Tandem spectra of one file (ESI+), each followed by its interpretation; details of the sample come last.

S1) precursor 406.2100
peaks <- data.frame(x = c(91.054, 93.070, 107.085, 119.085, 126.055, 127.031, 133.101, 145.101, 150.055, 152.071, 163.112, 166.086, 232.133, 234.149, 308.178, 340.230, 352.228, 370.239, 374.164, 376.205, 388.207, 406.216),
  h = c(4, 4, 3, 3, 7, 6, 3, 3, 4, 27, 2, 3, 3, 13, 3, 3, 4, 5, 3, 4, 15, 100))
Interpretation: By mass alone: 152.071 C8H10NO2+, 145.101 C11H13+, 133.101 C10H13+, 126.055 C6H8NO2+, 119.085 C9H11+, 107.085 C8H11+, 93.070 C7H9+, 91.054 C7H7+. Formula: undetermined. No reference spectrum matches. Retention 9.0 min.

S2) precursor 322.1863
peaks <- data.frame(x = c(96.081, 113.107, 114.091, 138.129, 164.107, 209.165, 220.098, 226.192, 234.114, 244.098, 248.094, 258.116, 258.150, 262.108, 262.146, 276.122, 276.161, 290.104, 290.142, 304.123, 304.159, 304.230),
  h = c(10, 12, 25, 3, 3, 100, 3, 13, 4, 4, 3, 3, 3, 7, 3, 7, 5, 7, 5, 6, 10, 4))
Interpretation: By mass alone: 114.091 C6H12NO+, 113.107 C6H13N2+, 96.081 C6H10N+. Formula: undetermined. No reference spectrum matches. Retention 6.6 min.

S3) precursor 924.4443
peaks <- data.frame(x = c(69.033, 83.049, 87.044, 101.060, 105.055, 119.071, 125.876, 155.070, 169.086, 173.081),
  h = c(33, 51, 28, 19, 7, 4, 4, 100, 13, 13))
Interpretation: Tentative composition C42H70NO21+. Retention 18.9 min.

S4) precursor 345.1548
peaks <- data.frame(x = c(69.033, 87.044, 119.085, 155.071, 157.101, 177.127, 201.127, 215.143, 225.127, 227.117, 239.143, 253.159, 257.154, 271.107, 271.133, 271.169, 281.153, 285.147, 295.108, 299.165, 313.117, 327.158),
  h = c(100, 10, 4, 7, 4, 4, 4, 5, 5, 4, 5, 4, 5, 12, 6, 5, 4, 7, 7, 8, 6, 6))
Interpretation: [M+H]+ of C16H24O8; best candidate, uncertain: CC1CC(=O)OC(C)CC(=O)OC(C)CC(=O)OC(C)CC(=O)O1. Another ion of the same compound would help confirm this. Retention 12.7 min.

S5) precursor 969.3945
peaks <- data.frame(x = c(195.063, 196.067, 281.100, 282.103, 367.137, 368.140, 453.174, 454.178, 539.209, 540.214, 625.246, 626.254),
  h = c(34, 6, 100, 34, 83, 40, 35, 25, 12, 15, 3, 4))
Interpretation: C44H66NaO22+; most likely C44H66O22 as [M+Na]+. No structure assigned. Retention 19.6 min.
Chance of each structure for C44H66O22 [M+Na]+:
CC1CC(=O)OC(C)CC(=O)OC(C)CC(=O)OC(C)CC(=O)OC(C)CC(=O)OC(C)CC(=O)OC(C)CC(=O)OC(C)CC(=O)OC(C)CC(=O)OC(C)CC(=O)OC(C)CC(=O)O1 (in silico), p=0.20
other, p=0.80

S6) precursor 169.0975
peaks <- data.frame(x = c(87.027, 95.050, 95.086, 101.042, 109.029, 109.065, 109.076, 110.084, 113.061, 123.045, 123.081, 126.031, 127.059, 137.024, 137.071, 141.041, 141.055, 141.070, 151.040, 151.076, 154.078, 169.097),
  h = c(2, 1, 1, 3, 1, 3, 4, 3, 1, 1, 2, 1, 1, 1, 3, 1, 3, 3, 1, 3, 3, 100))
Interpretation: Neutral losses: CH4O to 137.071, C2H4O2 to 109.076. C8H13N2O2+; most likely C8H12N2O2 as [M+H]+. No structure assigned. Retention 1.1 min.

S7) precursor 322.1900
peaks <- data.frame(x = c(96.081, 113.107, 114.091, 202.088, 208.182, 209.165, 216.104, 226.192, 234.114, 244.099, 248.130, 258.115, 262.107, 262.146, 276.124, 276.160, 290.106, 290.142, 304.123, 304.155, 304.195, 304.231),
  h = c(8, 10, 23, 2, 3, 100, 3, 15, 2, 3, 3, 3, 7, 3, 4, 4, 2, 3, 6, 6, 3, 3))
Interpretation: By mass alone: 114.091 C6H12NO+, 113.107 C6H13N2+, 96.081 C6H10N+. Formula: undetermined. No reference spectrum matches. Retention 6.6 min.

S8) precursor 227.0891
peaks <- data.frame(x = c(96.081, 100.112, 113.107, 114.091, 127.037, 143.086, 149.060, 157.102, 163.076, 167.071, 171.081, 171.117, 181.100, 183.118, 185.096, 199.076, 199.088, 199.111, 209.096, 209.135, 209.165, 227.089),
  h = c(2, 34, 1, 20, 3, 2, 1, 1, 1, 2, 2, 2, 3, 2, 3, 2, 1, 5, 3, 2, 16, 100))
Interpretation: By mass alone: 96.081 C6H10N+. Formula: undetermined. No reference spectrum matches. Retention 6.1 min.

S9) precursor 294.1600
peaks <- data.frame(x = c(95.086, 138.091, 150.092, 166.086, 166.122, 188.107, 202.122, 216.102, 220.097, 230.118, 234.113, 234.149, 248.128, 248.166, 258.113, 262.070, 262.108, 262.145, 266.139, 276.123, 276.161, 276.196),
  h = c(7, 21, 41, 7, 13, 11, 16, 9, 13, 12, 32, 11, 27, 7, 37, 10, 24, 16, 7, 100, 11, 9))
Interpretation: By mass alone: 138.091 C8H12NO+, 95.086 C7H11+. Formula: undetermined. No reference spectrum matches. Retention 7.3 min.

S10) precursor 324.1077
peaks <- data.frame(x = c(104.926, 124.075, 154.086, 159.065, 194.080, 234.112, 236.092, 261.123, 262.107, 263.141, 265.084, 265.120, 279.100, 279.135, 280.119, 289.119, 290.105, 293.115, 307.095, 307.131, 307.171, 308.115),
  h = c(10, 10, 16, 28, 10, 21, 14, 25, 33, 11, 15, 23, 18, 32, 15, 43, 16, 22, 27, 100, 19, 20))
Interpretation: By mass alone: 124.075 C7H10NO+. Formula: undetermined. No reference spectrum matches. Retention 1.4 min.

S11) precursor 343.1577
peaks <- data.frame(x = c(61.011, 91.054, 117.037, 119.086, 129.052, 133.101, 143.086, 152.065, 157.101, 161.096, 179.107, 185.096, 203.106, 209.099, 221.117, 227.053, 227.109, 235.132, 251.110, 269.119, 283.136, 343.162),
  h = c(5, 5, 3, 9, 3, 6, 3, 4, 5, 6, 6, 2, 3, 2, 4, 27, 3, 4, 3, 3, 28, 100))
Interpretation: Neutral losses: C2H4O2 to 283.136. By mass alone: 157.101 C12H13+, 143.086 C11H11+, 133.101 C10H13+, 119.086 C9H11+, 91.054 C7H7+. Possible markers: 91.054 (benzyl or tropylium). Ranked ion formulas (unconfirmed): C17H27O5S+ (score 0.22, explains 77%). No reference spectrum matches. Retention 5.3 min.

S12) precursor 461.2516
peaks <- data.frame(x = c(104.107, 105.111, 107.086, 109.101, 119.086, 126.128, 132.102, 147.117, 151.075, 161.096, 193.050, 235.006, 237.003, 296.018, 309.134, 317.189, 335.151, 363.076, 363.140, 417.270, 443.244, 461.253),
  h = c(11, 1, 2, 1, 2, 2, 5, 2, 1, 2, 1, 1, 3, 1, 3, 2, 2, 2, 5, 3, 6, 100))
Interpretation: By mass alone: 147.117 C11H15+, 132.102 C6H14NO2+, 126.128 C8H16N+, 109.101 C8H13+, 104.107 C5H14NO+. Possible markers: 104.107 (choline). Formula: undetermined. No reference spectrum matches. Retention 14.4 min.

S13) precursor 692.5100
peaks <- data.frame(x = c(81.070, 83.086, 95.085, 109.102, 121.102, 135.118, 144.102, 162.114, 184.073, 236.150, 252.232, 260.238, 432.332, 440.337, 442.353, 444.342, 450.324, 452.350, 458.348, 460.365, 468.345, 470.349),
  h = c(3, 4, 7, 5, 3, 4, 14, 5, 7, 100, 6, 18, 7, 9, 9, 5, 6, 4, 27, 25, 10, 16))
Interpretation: By mass alone: 144.102 C7H14NO2+, 95.085 C7H11+. Ranked ion formulas (unconfirmed): C40H70NO8+ (score 0.79, explains 84%). Top candidate: [M+H]+ of C40H69NO8. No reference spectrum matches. Retention 21.8 min.

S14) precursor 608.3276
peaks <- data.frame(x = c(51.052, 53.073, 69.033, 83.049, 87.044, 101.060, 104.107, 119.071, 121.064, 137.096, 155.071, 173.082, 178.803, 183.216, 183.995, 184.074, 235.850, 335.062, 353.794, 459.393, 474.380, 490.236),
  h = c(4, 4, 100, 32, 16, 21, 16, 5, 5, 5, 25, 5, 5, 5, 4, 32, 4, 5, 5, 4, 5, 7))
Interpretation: By mass alone: 155.071 C8H11O3+, 137.096 C9H13O+, 119.071 C5H11O3+, 104.107 C5H14NO+, 101.060 C5H9O2+, 87.044 C4H7O2+, 83.049 C5H7O+, 69.033 C4H5O+. Possible markers: 104.107 (choline). Formula: undetermined. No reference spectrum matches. Retention 16.5 min.

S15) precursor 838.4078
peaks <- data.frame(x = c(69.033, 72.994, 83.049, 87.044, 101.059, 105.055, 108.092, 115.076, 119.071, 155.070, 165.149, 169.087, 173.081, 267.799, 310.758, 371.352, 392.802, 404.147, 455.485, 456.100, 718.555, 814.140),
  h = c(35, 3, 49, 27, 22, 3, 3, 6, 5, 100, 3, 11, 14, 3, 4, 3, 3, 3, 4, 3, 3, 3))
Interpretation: C38H64NO19+; most likely C38H60O19 as [M+NH4]+. No structure assigned. Retention 18.6 min.
Chance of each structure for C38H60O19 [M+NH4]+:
CCOC(=O)CC(C)OC(=O)CC(C)OC(=O)CC(C)OC(=O)CC(C)OC(=O)CC(C)OC(=O)CC(C)OC(=O)CC(C)OC(=O)CC(C)OC(=O)CC(C)O (in silico), p=0.15
other, p=0.85

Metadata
Source given for the study: environmental samples
Acquired on: Q Exactive
Preparation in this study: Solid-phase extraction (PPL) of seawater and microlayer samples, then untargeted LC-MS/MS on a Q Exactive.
Sample: setting: seaspray mesocosm; material: total organic matter; extract: solid-phase extraction (PPL)
Data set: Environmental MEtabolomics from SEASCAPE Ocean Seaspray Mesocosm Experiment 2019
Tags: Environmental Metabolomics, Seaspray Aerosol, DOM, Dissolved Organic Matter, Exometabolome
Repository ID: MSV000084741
